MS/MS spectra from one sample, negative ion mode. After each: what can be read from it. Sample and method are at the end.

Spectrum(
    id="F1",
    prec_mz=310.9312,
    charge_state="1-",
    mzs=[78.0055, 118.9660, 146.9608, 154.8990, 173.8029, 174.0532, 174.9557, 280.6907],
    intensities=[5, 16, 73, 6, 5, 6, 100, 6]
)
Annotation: Reads as inorganic or metal-containing ion. Retention time: 841 s. Collision energy 35.

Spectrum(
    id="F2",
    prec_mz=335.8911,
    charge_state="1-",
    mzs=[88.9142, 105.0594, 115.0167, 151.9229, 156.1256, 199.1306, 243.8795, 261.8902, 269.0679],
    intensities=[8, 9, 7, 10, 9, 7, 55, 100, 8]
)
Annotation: Reads as inorganic or metal-containing ion. This scan alone may not settle the call. Retention time: 841 s. Collision energy 35.

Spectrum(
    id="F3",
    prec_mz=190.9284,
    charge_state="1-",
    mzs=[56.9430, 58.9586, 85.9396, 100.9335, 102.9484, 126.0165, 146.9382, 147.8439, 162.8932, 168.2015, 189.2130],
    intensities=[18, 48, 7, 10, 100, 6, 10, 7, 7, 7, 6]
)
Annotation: Reads as inorganic or metal-containing ion. Retention time: 841 s. Collision energy 35.

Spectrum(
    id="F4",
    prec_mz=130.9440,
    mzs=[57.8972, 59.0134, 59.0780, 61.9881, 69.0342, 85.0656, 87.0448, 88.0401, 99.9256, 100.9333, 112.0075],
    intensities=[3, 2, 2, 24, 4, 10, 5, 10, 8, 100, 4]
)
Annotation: Reads as inorganic or metal-containing ion. The spectrum may be mixed. Retention time: 841 s. Collision energy 35.

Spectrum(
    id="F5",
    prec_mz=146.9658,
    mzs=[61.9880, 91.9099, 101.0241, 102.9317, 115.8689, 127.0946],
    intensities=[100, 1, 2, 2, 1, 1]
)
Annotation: Reads as inorganic or metal-containing ion. This scan alone may not settle the call. Retention time: 840 s. Collision energy 35.

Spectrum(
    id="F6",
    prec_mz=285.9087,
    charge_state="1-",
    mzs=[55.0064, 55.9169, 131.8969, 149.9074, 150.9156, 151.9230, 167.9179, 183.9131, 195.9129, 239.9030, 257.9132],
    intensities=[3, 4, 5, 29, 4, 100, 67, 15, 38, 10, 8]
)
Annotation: Reads as inorganic or metal-containing ion. Retention time: 840 s. Collision energy 35.

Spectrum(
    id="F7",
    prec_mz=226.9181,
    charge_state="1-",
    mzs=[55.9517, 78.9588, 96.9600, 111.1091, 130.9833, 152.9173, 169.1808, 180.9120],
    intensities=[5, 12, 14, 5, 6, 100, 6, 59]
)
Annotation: Reads as inorganic or metal-containing ion. Retention time: 840 s. Collision energy 35.

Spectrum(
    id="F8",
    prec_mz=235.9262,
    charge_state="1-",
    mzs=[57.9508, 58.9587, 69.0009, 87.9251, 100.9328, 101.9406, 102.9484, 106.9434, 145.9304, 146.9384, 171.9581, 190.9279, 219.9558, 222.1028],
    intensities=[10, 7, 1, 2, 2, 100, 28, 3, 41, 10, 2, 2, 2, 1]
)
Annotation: Reads as inorganic or metal-containing ion. Retention time: 840 s. Collision energy 35.

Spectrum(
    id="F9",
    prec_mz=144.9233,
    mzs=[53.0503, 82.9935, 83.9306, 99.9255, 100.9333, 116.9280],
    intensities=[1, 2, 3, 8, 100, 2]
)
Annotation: Reads as inorganic or metal-containing ion. Retention time: 840 s. Collision energy 35.

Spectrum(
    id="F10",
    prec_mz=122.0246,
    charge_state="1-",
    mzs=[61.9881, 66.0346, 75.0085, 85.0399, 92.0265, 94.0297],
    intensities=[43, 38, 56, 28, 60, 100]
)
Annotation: Ion formula probably C6H4NO2-. Retention time: 839 s. Collision energy 35.

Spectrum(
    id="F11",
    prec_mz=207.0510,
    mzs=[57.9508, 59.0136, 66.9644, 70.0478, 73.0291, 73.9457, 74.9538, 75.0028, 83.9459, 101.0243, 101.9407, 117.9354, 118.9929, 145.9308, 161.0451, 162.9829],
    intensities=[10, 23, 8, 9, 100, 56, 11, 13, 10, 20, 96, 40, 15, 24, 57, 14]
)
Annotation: The ion is C7H11O7-. Some main peaks are unassigned, so the spectrum may be mixed. Retention time: 841 s. Collision energy 35.

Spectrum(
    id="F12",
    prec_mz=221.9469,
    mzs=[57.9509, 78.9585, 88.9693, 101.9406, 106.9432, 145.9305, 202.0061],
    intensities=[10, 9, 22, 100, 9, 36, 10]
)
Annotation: Reads as inorganic or metal-containing ion. Retention time: 840 s. Collision energy 35.

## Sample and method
Organism or sample type: Homo sapiens
Mass spectrometer: Thermo Fusion Tribrid Orbitrap
Material: colon biopsy
Treatment: none (non-IBD control)
Clinical group: non-IBD control
Sample: factor: Control; chromatography: Reversed phase; ACQUITY UPLC CSH C18 (100 x 1 mm, 1.7 um); sample source: Biopsy
Data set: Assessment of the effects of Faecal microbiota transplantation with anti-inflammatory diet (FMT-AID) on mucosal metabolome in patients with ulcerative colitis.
